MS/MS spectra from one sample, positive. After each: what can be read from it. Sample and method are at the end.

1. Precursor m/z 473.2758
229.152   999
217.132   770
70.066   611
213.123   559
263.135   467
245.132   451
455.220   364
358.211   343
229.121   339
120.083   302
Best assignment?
Ion formula probably C25H37N4O5+. Retention time: 858 s.
Peak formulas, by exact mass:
358.211 C20H28N3O3+
263.135 C9H19N4O5+
245.132 C19H17+
229.121 C13H15N3O+•
213.123 C10H17N2O3+
70.066 C4H8N+

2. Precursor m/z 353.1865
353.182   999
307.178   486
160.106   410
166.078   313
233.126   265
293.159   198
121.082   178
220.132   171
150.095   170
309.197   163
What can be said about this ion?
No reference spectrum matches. No formula scored well. Precursor loses CO2 to 309.197. Retention time: 847 s.

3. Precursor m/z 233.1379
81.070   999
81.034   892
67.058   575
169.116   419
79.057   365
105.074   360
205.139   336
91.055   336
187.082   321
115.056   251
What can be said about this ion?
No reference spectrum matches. No formula scored well. Small ions: 91.055 C7H7+, 81.070 C6H9+. Often a marker: 91.055 (benzyl or tropylium); isomers are possible. Retention time: 854 s.

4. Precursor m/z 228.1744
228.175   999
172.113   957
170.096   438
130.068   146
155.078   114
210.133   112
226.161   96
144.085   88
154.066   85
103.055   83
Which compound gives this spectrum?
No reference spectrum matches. Tentative formulas, best first: C16H22N+ (41% of fragment height). Precursor loses C4H8 to 172.113. Small ions: 172.113 C12H14N+, 170.096 C12H12N+, 103.055 C8H7+. Retention time: 856 s.

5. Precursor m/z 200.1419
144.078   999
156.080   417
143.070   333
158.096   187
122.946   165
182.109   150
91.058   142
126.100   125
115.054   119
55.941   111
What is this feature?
Composition C14H18N+; not identified further. A better scan would help confirm this. Much of the strong signal is not assigned to this ion. Retention time: 853 s.

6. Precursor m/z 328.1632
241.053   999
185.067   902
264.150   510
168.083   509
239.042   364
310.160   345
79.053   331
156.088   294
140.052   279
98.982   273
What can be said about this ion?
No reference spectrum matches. No formula scored well. Retention time: 855 s.

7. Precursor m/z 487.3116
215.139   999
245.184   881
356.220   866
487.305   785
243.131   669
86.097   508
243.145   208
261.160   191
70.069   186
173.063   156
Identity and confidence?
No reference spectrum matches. No formula scored well. Small ions: 86.097 C5H12N+. Often a marker: 86.097 (leucine or isoleucine immonium); isomers are possible. Retention time: 850 s.

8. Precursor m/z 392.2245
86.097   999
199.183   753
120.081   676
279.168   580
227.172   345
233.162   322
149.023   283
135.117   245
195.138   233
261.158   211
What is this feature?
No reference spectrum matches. No formula scored well. Small ions: 135.117 C10H15+, 120.081 C8H10N+, 86.097 C5H12N+. Often a marker: 120.081 (phenylalanine immonium), 86.097 (leucine or isoleucine immonium); isomers are possible. Retention time: 857 s.

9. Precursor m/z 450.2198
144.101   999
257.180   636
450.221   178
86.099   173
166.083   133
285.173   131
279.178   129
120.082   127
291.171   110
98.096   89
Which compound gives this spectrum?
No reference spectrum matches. No formula scored well. Small ions: 120.082 C8H10N+, 98.096 C6H12N+. Retention time: 848 s.

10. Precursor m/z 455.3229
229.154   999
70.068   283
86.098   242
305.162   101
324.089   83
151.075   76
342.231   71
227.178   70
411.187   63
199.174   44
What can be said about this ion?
C23H43N4O5+; most likely C23H42N4O5 as [M+H]+. No structure assigned. A better scan would help confirm this. Retention time: 849 s.
Peak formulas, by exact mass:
229.154 C11H21N2O3+
227.178 C12H23N2O2+
151.075 C9H11O2+

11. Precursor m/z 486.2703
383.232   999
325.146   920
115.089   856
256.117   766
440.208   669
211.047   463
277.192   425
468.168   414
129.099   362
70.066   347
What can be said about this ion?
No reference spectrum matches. No formula scored well. Small ions: 70.066 C4H8N+. Often a marker: 70.066 (proline immonium); isomers are possible. Retention time: 851 s.

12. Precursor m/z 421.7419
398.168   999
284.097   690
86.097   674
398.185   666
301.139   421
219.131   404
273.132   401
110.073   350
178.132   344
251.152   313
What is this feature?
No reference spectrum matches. No formula scored well. Small ions: 86.097 C5H12N+. Often a marker: 86.097 (leucine or isoleucine immonium); isomers are possible. Retention time: 852 s.

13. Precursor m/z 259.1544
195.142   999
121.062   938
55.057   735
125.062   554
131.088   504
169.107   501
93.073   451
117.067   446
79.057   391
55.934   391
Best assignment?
Ion formula probably C13H23O5+. A better scan would help confirm this. Much of the strong signal is not assigned to this ion. Retention time: 855 s.

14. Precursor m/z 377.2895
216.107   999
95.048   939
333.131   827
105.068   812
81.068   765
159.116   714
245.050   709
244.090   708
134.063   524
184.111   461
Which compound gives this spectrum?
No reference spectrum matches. No formula scored well. Retention time: 852 s.

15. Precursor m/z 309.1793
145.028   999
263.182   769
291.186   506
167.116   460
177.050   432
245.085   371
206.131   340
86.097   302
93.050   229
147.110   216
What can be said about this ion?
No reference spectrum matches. No formula scored well. Small ions: 86.097 C5H12N+. Often a marker: 86.097 (leucine or isoleucine immonium); isomers are possible. Retention time: 853 s.

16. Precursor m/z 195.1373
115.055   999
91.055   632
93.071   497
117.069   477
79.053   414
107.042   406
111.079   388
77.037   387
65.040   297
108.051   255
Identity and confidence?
Ion formula probably C12H19O2+. A better scan would help confirm this. Retention time: 848 s.

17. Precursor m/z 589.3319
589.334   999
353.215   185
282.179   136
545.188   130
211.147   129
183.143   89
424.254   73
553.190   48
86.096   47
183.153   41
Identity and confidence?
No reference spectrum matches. No formula scored well. Small ions: 86.096 C5H12N+. Often a marker: 86.096 (leucine or isoleucine immonium); isomers are possible. Retention time: 849 s.

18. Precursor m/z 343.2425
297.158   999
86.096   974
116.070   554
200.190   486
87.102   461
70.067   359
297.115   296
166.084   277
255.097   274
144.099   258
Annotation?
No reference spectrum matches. No formula scored well. Small ions: 116.070 C5H10NO2+, 86.096 C5H12N+. Often a marker: 86.096 (leucine or isoleucine immonium); isomers are possible. Retention time: 857 s.

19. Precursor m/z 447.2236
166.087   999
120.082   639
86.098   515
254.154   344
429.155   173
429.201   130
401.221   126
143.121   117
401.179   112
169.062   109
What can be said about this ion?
C22H31N4O6+; most likely C22H30N4O6 as [M+H]+. No structure assigned. Retention time: 854 s.
Peak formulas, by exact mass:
401.221 C21H29N4O4+ loss of CH2O2
254.154 C17H20NO+
169.062 C7H9N2O3+
166.087 C9H12NO2+
120.082 C8H10N+

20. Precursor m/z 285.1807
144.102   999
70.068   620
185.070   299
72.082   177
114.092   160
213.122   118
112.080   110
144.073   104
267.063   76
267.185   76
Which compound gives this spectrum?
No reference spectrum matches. No formula scored well. Small ions: 114.092 C6H12NO+, 72.082 C4H10N+. Retention time: 855 s.

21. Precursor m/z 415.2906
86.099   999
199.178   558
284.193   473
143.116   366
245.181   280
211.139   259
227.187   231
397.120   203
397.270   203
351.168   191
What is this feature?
Ion formula probably C20H39N4O5+. Retention time: 852 s.

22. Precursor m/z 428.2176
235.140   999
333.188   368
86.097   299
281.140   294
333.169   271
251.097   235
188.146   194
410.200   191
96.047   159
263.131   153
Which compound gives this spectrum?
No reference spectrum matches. No formula scored well. Small ions: 86.097 C5H12N+. Often a marker: 86.097 (leucine or isoleucine immonium); isomers are possible. Retention time: 858 s.

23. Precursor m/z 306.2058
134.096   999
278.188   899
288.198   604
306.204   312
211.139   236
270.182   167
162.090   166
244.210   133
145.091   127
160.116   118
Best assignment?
C18H28NO3+; most likely C18H27NO3 as [M+H]+. No structure assigned. Retention time: 856 s.
Peak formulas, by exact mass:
306.204 C18H28NO3+ (precursor)
288.198 C18H26NO2+ loss of H2O
278.188 C17H26O3+•
134.096 C9H12N+

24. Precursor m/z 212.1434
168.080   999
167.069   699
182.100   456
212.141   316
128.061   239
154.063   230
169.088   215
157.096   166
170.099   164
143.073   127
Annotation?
Composition C15H18N+; not identified further. Another ion of the same compound would help confirm this. Retention time: 853 s.

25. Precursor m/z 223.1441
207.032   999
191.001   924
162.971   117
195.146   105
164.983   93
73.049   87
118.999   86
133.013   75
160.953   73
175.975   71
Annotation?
Ion formula probably C12H19N2O2+. The call may need more than this one scan. Much of the strong signal is not assigned to this ion. Retention time: 848 s.

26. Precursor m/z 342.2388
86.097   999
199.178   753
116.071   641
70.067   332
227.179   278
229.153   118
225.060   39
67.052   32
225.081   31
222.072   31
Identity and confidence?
C17H32N3O4+; most likely C17H31N3O4 as [M+H]+. No structure assigned. A better scan would help confirm this. Retention time: 856 s.
Possible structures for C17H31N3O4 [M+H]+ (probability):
Ile-Ile-Pro, CCC(C)C(N)C(=O)NC(C(=O)N1CCCC1C(=O)O)C(C)CC: 0.17
Ile-Leu-Pro, CCC(C)C(N)C(=O)NC(CC(C)C)C(=O)N1CCCC1C(=O)O: 0.17
Leu-Ile-Pro, CCC(C)C(NC(=O)C(N)CC(C)C)C(=O)N1CCCC1C(=O)O: 0.12
Leu-Leu-Pro, CC(C)CC(N)C(=O)NC(CC(C)C)C(=O)N1CCCC1C(=O)O: 0.10
none of these: 0.44
Peak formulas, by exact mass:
116.071 C5H10NO2+
86.097 C5H12N+

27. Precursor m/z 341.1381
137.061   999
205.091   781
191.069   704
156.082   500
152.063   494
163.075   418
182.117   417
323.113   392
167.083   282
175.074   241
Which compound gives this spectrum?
C20H21O5+; most likely C20H20O5 as [M+H]+. No structure assigned. Retention time: 847 s.

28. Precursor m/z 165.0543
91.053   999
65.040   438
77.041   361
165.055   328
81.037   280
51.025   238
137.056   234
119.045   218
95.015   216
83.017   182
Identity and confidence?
Composition C9H9O3+; not identified further. A better scan would help confirm this. Retention time: 857 s.

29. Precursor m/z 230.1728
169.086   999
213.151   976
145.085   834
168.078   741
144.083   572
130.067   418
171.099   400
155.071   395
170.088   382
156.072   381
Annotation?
Composition C15H21N2+; not identified further. What was isolated is the M+1 isotope of that ion. Retention time: 852 s.

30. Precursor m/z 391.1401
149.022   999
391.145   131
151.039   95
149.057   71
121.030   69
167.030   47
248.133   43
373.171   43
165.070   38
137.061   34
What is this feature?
Composition C20H23O8+; not identified further. A better scan would help confirm this. Retention time: 853 s.

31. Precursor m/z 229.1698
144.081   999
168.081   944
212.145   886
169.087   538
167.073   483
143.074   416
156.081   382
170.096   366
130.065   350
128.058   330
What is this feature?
Composition C15H21N2+; not identified further. Another ion of the same compound would help confirm this. Retention time: 853 s.

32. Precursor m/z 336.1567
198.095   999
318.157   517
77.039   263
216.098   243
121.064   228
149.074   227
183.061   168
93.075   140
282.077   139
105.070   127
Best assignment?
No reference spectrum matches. No formula scored well. Small ions: 105.070 C8H9+, 77.039 C6H5+. Retention time: 849 s.

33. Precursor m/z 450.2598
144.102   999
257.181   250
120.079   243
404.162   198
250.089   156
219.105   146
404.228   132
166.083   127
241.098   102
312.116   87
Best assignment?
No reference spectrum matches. No formula scored well. Retention time: 849 s.

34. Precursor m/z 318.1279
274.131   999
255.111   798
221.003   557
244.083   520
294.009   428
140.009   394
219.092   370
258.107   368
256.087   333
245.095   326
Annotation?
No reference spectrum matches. No formula scored well. Precursor loses C2H4O2 to 258.107. Retention time: 849 s.

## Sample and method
Source given for the study: vinegar
Instrument: Agilent 5977B,  TripleTOF5600
Material: commercial vinegar
Title: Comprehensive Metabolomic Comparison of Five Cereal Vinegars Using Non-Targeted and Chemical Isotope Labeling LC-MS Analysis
